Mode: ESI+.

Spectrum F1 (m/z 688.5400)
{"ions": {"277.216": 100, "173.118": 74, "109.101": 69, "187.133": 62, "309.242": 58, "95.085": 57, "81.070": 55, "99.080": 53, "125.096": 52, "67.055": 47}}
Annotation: Low-mass fragments fit 109.101 C8H13+, 95.085 C7H11+, 81.070 C6H9+, 67.055 C5H7+. Formula candidates: C38H74NO9+ (score 0.12, explains 100%). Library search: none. Elutes at 328 s.

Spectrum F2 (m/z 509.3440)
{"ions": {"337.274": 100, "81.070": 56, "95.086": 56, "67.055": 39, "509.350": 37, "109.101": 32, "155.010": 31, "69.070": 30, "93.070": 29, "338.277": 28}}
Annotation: Low-mass fragments fit 109.101 C8H13+, 95.086 C7H11+, 93.070 C7H9+, 81.070 C6H9+, 69.070 C5H9+, 67.055 C5H7+. Formula candidates: C27H50NaO7+ (score 0.14, explains 100%). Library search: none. Elutes at 314 s.

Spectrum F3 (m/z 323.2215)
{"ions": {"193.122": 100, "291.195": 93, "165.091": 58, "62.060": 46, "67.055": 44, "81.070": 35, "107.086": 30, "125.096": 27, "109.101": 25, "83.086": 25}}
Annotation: Tentatively the lipid FA 18:4;O2 methyl ester (C19H30O4, [M+H]+). Elutes at 328 s.
Fragment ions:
  67.055: C5H7+
  81.070: C6H9+
  83.086: C6H11+
  107.086: C8H11+
  109.101: C8H13+
  125.096: C8H13O+ loss of C11H18O3
  165.091: C10H13O2+ loss of C9H18O2
  193.122: C12H17O2+ loss of C7H14O2
  291.195: C18H27O3+ loss of CH4O

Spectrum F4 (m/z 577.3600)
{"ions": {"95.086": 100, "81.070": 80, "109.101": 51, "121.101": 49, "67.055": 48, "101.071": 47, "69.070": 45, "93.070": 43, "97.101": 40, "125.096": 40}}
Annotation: Low-mass fragments fit 109.101 C8H13+, 101.071 C4H9N2O+, 97.101 C7H13+, 95.086 C7H11+, 93.070 C7H9+, 81.070 C6H9+, 69.070 C5H9+, 67.055 C5H7+. Formula candidates: C29H53O11+ (score 0.16, explains 90%). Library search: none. Elutes at 324 s.

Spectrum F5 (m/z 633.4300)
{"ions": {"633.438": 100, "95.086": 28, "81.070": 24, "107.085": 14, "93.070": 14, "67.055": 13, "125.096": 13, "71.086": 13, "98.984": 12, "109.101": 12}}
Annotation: Low-mass fragments fit 109.101 C8H13+, 107.085 C8H11+, 95.086 C7H11+, 93.070 C7H9+, 81.070 C6H9+, 71.086 C5H11+, 67.055 C5H7+. Formula candidates: C37H62O6P+ (score 0.09, explains 100%). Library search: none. Elutes at 328 s.

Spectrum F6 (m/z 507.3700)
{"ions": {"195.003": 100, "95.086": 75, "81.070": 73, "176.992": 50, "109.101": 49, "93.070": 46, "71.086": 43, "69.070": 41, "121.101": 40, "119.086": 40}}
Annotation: Tentative composition C30H51O6+. Elutes at 325 s.
Fragment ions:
  69.070: C5H9+
  71.086: C5H11+
  81.070: C6H9+
  93.070: C7H9+
  95.086: C7H11+
  109.101: C8H13+
  119.086: C9H11+

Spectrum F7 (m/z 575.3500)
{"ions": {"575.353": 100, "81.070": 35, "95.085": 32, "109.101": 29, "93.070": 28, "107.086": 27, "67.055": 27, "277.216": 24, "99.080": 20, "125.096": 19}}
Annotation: Formula candidates: C33H52O6P+ (score 0.54, explains 100%); C40H47O3+ (score 0.27, explains 100%). Assuming C33H52O6P+: assigned ions: 277.216 C18H29O2+, 125.096 C8H13O+, 109.101 C8H13+, 107.086 C8H11+, 99.080 C6H11O+, 95.085 C7H11+, 93.070 C7H9+, 81.070 C6H9+, 67.055 C5H7+. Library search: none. Elutes at 313 s.

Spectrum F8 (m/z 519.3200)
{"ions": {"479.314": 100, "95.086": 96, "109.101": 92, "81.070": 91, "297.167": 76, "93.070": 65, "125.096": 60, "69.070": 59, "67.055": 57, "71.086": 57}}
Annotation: Low-mass fragments fit 109.101 C8H13+, 95.086 C7H11+, 93.070 C7H9+, 81.070 C6H9+, 71.086 C5H11+, 69.070 C5H9+, 67.055 C5H7+. Formula candidates: C32H43N2O4+ (score 0.08, explains 94%). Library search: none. Elutes at 313 s.

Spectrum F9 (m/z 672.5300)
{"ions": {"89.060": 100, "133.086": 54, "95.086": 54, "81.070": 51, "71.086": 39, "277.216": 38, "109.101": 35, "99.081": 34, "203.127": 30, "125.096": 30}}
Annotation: C34H74NO11+; most likely C34H70O11 as [M+NH4]+. No structure assigned. Class: Organooxygen compounds. A better scan would help confirm this. Elutes at 339 s.
Fragment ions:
  71.086: C5H11+
  81.070: C6H9+
  89.060: C4H9O2+
  95.086: C7H11+
  99.081: C6H11O+
  109.101: C8H13+
  125.096: C8H13O+
  203.127: C10H19O4+
  277.216: C18H29O2+
Possible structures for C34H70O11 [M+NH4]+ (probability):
  47% CCCCCCCCCCCCCCOCCOCCOCCOCCOCCOCCOCCOCCOCCOCCO
  53% none of these

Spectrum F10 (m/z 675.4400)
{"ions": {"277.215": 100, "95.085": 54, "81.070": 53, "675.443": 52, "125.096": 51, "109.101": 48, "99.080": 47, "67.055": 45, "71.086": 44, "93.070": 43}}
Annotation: Low-mass fragments fit 109.101 C8H13+, 95.085 C7H11+, 93.070 C7H9+, 81.070 C6H9+, 71.086 C5H11+, 67.055 C5H7+. No formula scored well. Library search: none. Elutes at 312 s.

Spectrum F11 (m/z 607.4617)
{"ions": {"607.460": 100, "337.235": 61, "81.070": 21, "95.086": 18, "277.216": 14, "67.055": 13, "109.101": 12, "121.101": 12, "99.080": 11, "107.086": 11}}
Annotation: Tentative composition C36H63O7+. This ion alone may not settle the call. Elutes at 326 s.
Fragment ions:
  67.055: C5H7+
  81.070: C6H9+
  95.086: C7H11+
  99.080: C6H11O+
  107.086: C8H11+
  109.101: C8H13+
  277.216: C18H29O2+
  337.235: C20H33O4+
  607.460: precursor

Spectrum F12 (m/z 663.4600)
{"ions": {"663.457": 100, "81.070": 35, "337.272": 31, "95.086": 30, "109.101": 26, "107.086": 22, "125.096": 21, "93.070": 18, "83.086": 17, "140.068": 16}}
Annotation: Low-mass fragments fit 109.101 C8H13+, 107.086 C8H11+, 95.086 C7H11+, 93.070 C7H9+, 83.086 C6H11+, 81.070 C6H9+. Formula candidates: C42H63O6+ (score 0.18, explains 91%). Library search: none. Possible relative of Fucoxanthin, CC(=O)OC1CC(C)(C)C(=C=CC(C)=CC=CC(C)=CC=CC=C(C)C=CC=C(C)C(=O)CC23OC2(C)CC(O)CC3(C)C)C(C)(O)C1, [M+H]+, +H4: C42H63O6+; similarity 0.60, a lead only. Elutes at 319 s.

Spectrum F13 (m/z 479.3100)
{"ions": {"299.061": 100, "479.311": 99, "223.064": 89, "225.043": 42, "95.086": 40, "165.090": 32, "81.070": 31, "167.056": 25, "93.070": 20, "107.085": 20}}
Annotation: Low-mass fragments fit 107.085 C8H11+, 95.086 C7H11+, 93.070 C7H9+, 81.070 C6H9+. No formula scored well. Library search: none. Elutes at 333 s.

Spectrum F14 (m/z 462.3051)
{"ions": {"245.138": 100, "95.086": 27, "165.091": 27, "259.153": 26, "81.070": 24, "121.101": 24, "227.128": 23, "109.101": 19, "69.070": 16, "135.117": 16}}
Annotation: Tentative composition C23H44NO8+. Elutes at 313 s.
Fragment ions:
  69.070: C5H9+
  81.070: C6H9+
  95.086: C7H11+
  109.101: C8H13+
  135.117: C10H15+
  165.091: C10H13O2+
  227.128: C12H19O4+
  245.138: C12H21O5+
  259.153: C13H23O5+

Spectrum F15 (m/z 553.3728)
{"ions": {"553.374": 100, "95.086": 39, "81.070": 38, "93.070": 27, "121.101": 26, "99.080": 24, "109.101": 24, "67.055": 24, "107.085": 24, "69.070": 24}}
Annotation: Formula candidates: C31H53O8+ (score 0.51, explains 100%). Assuming C31H53O8+: fragment formulas: 109.101 C8H13+, 107.085 C8H11+, 99.080 C6H11O+, 95.086 C7H11+, 93.070 C7H9+, 81.070 C6H9+, 69.070 C5H9+, 67.055 C5H7+. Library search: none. Elutes at 311 s.

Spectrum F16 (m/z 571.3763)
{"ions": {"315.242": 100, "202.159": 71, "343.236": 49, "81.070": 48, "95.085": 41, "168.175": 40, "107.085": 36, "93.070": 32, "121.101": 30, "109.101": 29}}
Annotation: Low-mass fragments fit 168.175 C11H22N+, 109.101 C8H13+, 107.085 C8H11+, 95.085 C7H11+, 93.070 C7H9+, 81.070 C6H9+. No formula scored well. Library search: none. Elutes at 307 s.

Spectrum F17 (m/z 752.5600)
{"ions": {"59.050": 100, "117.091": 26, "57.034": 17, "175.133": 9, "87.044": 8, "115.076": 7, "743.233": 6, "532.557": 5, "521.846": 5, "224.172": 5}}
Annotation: Low-mass fragments fit 87.044 C4H7O2+, 59.050 C3H7O+, 57.034 C3H5O+. No formula scored well. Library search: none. Elutes at 370 s.

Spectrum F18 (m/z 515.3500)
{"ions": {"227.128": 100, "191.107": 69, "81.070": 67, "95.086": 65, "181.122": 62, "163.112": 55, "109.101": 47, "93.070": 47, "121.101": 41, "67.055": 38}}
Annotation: Low-mass fragments fit 109.101 C8H13+, 95.086 C7H11+, 93.070 C7H9+, 81.070 C6H9+, 67.055 C5H7+. Formula candidates: C28H52O6P+ (score 0.35, explains 100%); C27H51N2O5S+ (score 0.32, explains 100%). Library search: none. Elutes at 300 s.

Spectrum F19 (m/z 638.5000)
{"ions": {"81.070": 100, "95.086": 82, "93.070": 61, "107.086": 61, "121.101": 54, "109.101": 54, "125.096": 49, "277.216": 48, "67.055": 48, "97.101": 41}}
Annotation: Tentative composition C37H68NO7+. Elutes at 338 s.
Fragment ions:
  67.055: C5H7+
  81.070: C6H9+
  93.070: C7H9+
  95.086: C7H11+
  97.101: C7H13+
  107.086: C8H11+
  109.101: C8H13+
  125.096: C8H13O+
  277.216: C18H29O2+

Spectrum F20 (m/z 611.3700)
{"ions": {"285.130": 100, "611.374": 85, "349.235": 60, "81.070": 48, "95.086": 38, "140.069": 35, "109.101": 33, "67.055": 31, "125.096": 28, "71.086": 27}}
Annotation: Low-mass fragments fit 109.101 C8H13+, 95.086 C7H11+, 81.070 C6H9+, 71.086 C5H11+, 67.055 C5H7+. No formula scored well. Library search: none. Elutes at 306 s.

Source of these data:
Organism or sample type: Mus musculus
Acquired on: Q Exactive
Preparation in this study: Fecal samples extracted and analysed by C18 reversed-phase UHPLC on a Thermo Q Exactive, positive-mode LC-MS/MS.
Strain: C57BL/6N
Medium: regular chow diet
Time: before sleep disruption
Treatment: control (no sleep disruption)
Latitude and longitude as deposited: 42.06 N, 87.67 W
Method: C18 RP UHPLC, Q Exactive, positive mode
Material: feces
Study: ONR MouseStudy
